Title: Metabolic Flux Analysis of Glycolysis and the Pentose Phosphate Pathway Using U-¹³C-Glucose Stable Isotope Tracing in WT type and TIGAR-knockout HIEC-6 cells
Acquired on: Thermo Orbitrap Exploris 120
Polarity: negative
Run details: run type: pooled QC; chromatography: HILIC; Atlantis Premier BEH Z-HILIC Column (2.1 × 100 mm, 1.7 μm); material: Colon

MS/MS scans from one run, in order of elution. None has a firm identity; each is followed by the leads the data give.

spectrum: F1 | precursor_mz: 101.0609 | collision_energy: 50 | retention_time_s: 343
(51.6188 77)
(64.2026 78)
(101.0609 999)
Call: Composition C5H9O2-; not identified further. This scan alone may not settle the call.

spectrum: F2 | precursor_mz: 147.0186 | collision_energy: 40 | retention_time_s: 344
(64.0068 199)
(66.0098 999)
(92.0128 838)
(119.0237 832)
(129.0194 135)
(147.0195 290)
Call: Precursor loses CO to 119.0237. The spectrum may be mixed.

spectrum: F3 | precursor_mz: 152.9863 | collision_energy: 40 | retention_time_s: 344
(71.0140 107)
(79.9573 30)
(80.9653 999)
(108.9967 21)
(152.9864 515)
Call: Assigned ions: 80.9653 HO3S-, 71.0140 C3H3O2-. Tentatively 3-Sulfopropanoic acid, O=C(O)CCS(=O)(=O)O (C3H6O5S, [M-H]-). Likely class: Organic sulfonic acids and derivatives. Estimated probability 0.58.
Possible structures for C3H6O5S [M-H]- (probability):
- 3-Sulfopropanoic acid, O=C(O)CCS(=O)(=O)O: 58%
- 3-hydroxy-2-oxopropane-1-sulfonic acid, O=C(CO)CS(=O)(=O)O: 5%
- something else: 37%

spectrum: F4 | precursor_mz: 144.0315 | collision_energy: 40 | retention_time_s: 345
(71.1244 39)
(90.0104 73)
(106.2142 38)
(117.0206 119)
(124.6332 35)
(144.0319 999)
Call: Precursor loses HCN to 117.0206. Composition C6H2N5-; not identified further. Estimated probability 1.00.

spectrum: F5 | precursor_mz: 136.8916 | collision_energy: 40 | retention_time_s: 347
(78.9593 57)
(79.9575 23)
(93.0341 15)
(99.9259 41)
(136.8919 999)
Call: Likely inorganic or metal-containing ion. Estimated probability 0.80.

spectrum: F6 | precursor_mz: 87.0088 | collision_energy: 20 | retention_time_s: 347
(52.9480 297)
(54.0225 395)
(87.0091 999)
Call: Best ion formula, uncertain: C3H3O3-. This ion alone may not settle the call. The spectrum may be mixed.

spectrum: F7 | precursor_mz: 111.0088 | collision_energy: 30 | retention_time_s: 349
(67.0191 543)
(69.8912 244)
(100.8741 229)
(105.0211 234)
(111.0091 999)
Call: Precursor loses CO2 to 67.0191. Ion C5H3O3-, likely [M-H]- of C5H4O3; structure open. The spectrum may be mixed.

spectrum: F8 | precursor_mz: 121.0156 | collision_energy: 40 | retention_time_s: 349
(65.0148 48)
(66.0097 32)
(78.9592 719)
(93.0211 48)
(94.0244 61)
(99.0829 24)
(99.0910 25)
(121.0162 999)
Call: Best ion formula, uncertain: C4HN4O-. This scan alone may not settle the call.

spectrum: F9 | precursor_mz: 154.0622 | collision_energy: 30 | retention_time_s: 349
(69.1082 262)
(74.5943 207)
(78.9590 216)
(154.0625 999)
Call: Composition C6H8N3O2-; not identified further. This scan alone may not settle the call. The spectrum may be mixed.

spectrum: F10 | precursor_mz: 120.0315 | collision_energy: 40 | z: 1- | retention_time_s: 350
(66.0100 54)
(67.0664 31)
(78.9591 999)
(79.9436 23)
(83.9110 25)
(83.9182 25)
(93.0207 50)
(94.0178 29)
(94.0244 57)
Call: Composition C4H2N5-; not identified further. This scan alone may not settle the call. Much of the strong signal is not assigned to this ion.

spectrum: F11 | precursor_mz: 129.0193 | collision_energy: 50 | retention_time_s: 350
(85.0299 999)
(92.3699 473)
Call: Precursor loses CO2 to 85.0299. Composition C5H5O4-; not identified further. This ion alone may not settle the call. Estimated probability 0.98. The spectrum may be mixed.

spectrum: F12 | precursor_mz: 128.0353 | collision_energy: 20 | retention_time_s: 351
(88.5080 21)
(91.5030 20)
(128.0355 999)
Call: Composition C5H6NO3-; not identified further. This scan alone may not settle the call.

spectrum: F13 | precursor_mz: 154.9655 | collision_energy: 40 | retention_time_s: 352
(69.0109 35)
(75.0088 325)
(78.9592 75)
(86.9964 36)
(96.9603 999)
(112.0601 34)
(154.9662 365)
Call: Precursor loses SO3 to 75.0088. Main product ions: 96.9603 HO4S-, 75.0088 C2H3O3-. [M-H]- of C2H4O6S, probably 2-(sulfooxy)acetic acid, O=C(O)COS(=O)(=O)O. Likely class: Organic sulfuric acids and derivatives. Estimated probability 0.79.
Possible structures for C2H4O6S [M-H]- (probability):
- 2-(sulfooxy)acetic acid, O=C(O)COS(=O)(=O)O: 79%
- something else: 21%

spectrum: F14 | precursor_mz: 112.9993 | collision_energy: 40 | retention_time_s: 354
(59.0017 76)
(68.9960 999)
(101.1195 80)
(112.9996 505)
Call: Ion C3HN2O3-, likely [M-H]- of C3H2N2O3; structure open. Much of the strong signal is not assigned to this ion. The spectrum may be mixed.

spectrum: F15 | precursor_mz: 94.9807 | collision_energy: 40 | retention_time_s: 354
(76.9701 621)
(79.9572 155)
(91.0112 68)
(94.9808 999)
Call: Precursor loses H2O to 76.9701. Ion CH3O3S-, likely [M-H]- of CH4O3S; structure open. Estimated probability 0.83.
Possible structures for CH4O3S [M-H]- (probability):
- Methanesulfonic acid, CS(=O)(=O)O: 35%
- C=S(=O)(O)O: 6%
- methanesulfinoperoxoic acid, CS(=O)OO: 4%
- something else: 55%

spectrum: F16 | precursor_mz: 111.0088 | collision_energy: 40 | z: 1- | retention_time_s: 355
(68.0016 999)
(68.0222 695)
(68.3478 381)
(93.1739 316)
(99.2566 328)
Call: Best ion formula, uncertain: C5H3O3-. Much of the strong signal is not assigned to this ion.

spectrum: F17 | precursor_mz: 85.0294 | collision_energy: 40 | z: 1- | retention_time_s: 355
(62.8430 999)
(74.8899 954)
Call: Composition C4H5O2-; not identified further. May be an in-source fragment. Much of the strong signal is not assigned to this ion.

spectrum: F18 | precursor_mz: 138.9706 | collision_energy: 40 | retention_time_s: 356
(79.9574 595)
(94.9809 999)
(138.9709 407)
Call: Precursor loses CO2 to 94.9809. [M-H]- of C2H4O5S, probably Sulfoacetic acid, O=C(O)CS(=O)(=O)O. Likely class: Organic sulfonic acids and derivatives. Estimated probability 0.76.
Possible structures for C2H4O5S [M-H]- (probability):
- Sulfoacetic acid, O=C(O)CS(=O)(=O)O: 76%
- carboxy methanesulfonate, CS(=O)(=O)OC(=O)O: 4%
- something else: 20%

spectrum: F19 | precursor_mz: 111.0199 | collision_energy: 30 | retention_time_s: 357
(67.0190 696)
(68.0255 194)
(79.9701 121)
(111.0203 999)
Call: Ion C4H3N2O2-, likely [M-H]- of C4H4N2O2; structure open. The spectrum may be mixed.

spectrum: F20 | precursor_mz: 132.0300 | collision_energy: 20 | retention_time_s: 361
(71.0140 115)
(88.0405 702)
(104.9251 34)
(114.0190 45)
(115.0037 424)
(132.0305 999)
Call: Precursor loses NH3 to 115.0037, CO2 to 88.0405. [M-H]- of C4H7NO4, probably Aspartic acid, NC(CC(=O)O)C(=O)O. Likely class: Carboxylic acids and derivatives. This scan alone may not settle the call. Estimated probability 0.87.
Possible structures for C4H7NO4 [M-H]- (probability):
- Aspartic acid, NC(CC(=O)O)C(=O)O: 87%
- something else: 13%

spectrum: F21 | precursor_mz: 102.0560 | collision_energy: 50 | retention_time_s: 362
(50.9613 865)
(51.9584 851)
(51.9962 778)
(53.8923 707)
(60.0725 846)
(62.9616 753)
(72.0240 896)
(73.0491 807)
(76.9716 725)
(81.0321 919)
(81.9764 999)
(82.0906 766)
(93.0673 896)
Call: Best ion formula, uncertain: C4H8NO2-. Much of the strong signal is not assigned to this ion. The spectrum may be mixed.

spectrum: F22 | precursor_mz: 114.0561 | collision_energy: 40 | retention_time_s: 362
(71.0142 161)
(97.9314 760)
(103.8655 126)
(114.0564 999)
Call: Best ion formula, uncertain: C5H8NO2-.

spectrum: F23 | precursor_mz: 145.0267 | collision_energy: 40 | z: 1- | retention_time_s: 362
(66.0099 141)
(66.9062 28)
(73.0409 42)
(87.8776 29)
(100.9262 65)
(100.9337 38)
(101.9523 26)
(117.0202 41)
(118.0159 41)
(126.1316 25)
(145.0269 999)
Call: Precursor loses HCN to 118.0159. Composition C5HN6-; not identified further. This scan alone may not settle the call.

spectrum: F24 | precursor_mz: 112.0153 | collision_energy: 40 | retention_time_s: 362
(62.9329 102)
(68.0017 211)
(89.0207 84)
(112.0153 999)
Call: Ion C3H2N3O2-, likely [M-H]- of C3H3N3O2; structure open. Estimated probability 0.76. The spectrum may be mixed.
Possible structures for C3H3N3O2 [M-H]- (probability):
- Nitroimidazole, O=[N+]([O-])c1ncc[nH]1: 34%
- 5-nitro-1H-imidazole, O=[N+]([O-])c1cnc[nH]1: 3%
- something else: 63%

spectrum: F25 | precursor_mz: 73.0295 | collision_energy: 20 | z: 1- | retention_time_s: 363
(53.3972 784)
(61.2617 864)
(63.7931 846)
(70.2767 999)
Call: Best ion formula, uncertain: C3H5O2-. May be an in-source fragment. Much of the strong signal is not assigned to this ion.

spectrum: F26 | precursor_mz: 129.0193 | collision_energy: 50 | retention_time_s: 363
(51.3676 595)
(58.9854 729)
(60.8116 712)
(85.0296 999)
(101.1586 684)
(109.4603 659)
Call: Precursor loses CO2 to 85.0296. Composition C5H5O4-; not identified further. This ion alone may not settle the call. Much of the strong signal is not assigned to this ion. The spectrum may be mixed.

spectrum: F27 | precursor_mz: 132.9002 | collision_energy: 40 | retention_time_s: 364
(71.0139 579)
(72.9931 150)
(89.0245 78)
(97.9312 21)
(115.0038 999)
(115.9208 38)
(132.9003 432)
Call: No annotation. The spectrum may be mixed.

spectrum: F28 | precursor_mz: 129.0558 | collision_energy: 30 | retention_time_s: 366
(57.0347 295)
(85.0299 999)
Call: Composition C6H9O3-; not identified further. This scan alone may not settle the call. Estimated probability 0.98. The spectrum may be mixed.

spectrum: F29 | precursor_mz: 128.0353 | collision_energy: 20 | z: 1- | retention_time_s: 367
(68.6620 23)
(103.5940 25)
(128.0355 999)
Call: Composition C5H6NO3-; not identified further. This scan alone may not settle the call.
